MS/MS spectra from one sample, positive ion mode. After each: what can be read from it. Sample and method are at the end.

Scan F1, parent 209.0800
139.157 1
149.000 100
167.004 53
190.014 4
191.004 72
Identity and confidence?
Ion formula probably C11H13O4+. Much of the strong signal is not assigned to this ion. tR 739 s.

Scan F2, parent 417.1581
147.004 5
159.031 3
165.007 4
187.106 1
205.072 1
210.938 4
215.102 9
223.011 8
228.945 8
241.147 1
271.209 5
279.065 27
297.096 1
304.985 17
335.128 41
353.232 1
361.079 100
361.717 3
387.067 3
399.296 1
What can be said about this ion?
Ion formula probably C19H31O6P2+. A better scan would help confirm this. Much of the strong signal is not assigned to this ion. tR 752 s.

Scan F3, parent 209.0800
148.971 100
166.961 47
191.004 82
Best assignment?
Composition C11H13O4+; not identified further. A better scan would help confirm this. Much of the strong signal is not assigned to this ion. tR 762 s.

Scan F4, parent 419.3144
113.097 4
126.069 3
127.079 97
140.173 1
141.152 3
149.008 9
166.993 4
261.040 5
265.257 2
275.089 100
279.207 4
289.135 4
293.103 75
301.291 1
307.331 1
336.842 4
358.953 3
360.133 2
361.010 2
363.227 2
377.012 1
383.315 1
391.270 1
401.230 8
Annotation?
Composition C26H43O4+; not identified further. A better scan would help confirm this. Much of the strong signal is not assigned to this ion. tR 765 s.

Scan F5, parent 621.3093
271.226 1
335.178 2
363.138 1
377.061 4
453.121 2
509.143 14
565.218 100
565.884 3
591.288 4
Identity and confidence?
Composition C33H51O7P2+; not identified further. A better scan would help confirm this. Much of the strong signal is not assigned to this ion. tR 773 s.

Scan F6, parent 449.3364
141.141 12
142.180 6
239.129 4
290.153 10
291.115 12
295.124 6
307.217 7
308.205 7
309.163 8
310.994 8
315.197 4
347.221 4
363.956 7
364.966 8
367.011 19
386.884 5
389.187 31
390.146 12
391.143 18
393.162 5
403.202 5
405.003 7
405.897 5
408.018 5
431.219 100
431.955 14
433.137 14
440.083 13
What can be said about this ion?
Ion formula probably C26H45N2O4+. A better scan would help confirm this. Much of the strong signal is not assigned to this ion. tR 775 s.

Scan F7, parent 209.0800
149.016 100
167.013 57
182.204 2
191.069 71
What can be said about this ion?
Ion C11H13O4+, likely [M+H]+ of C11H12O4; structure open. Much of the strong signal is not assigned to this ion. tR 787 s.

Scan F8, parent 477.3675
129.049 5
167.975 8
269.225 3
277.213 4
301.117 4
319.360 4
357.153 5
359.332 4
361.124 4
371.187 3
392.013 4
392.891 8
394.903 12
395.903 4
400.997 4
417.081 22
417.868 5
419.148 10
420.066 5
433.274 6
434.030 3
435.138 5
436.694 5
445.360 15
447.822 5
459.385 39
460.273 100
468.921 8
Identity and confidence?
Ion formula probably C28H49N2O4+. A better scan would help confirm this. Much of the strong signal is not assigned to this ion. tR 791 s.

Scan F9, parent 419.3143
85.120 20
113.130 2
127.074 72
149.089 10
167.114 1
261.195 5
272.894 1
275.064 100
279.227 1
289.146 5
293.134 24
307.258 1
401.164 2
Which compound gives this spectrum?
Composition C26H43O4+; not identified further. A better scan would help confirm this. Much of the strong signal is not assigned to this ion. tR 810 s.

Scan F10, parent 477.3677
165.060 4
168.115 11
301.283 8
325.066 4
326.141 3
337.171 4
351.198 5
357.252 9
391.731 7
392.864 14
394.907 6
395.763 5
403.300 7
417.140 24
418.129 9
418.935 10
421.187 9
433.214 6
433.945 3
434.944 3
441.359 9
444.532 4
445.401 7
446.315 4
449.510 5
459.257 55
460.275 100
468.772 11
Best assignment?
Ion formula probably C28H49N2O4+. A better scan would help confirm this. Much of the strong signal is not assigned to this ion. tR 818 s.

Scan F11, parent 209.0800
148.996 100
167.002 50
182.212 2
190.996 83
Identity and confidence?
Ion formula probably C11H13O4+. Much of the strong signal is not assigned to this ion. tR 826 s.

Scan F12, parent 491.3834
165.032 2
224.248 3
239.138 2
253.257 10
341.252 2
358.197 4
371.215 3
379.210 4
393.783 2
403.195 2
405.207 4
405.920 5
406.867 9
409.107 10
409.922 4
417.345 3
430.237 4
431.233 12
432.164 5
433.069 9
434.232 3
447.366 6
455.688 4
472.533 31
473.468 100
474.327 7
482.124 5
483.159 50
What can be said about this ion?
Ion formula probably C29H51N2O4+. A better scan would help confirm this. Much of the strong signal is not assigned to this ion. tR 845 s.

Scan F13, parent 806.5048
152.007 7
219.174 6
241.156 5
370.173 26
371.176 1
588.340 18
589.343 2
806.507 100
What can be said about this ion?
[M+Na]+ of C48H69N3O6; a weak lead is CC(C)Cc1cc(Cn2c(=O)n(Cc3cc(CC(C)C)c(O)c(C(C)(C)C)c3)c(=O)n(Cc3cc(CC(C)C)c(O)c(C(C)(C)C)c3)c2=O)cc(C(C)(C)C)c1O or something close to it. Estimated probability 0.51. tR 846 s.
Peak assignments: m/z 152.007 C3H3N3NaO3+; m/z 219.174 C15H23O+; m/z 241.156 C15H22NaO+; m/z 370.173 C18H25N3NaO4+; m/z 806.507 precursor
Structure candidates for C48H69N3O6 [M+Na]+, most likely first: Irganox 3114, CC(C)(C)c1cc(Cn2c(=O)n(Cc3cc(C(C)(C)C)c(O)c(C(C)(C)C)c3)c(=O)n(Cc3cc(C(C)(C)C)c(O)c(C(C)(C)C)c3)c2=O)cc(C(C)(C)C)c1O (0.30); CC(C)Cc1cc(Cn2c(=O)n(Cc3cc(CC(C)C)c(O)c(C(C)(C)C)c3)c(=O)n(Cc3cc(CC(C)C)c(O)c(C(C)(C)C)c3)c2=O)cc(C(C)(C)C)c1O (0.03); none of these (0.67)

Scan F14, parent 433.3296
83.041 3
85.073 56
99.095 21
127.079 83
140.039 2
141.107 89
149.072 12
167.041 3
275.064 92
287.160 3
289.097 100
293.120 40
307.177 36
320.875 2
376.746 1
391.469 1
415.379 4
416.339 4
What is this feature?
Ion formula probably C27H45O4+. A better scan would help confirm this. Much of the strong signal is not assigned to this ion. tR 852 s.

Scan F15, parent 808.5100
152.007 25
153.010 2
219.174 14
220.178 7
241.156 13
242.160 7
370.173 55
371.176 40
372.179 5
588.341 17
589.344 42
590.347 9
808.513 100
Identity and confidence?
Ion formula probably C48H69N3NaO6+. The selected precursor is its M+2 isotope peak. Estimated probability 0.58. tR 852 s.

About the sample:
MS platform: LTQ Velos ETD
Run type: pooled QC
Method: LC-MS/MS lipidomics, positive mode
Dataset: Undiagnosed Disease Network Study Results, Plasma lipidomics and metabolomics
